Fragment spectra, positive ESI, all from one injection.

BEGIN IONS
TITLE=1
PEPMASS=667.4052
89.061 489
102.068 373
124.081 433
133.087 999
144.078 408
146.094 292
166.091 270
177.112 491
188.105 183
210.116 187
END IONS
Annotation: Unassigned. tR 297 s.

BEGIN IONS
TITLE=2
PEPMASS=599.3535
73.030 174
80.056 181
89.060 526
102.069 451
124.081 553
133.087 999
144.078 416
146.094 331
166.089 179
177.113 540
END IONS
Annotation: Fragments with one fitting formula: 89.060 C4H9O2+. tR 298 s.

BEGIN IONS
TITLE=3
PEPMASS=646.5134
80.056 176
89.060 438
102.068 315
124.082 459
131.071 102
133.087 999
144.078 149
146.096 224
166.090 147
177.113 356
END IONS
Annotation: Fragments with one fitting formula: 131.071 C6H11O3+, 89.060 C4H9O2+. tR 302 s.

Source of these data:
Organism or sample type: Homo sapiens
Instrument: impact
Clinical group: inflammatory bowel disease
Material: intestinal biopsy
Keywords: IBD, Biopsy, GNPS, metabolomics
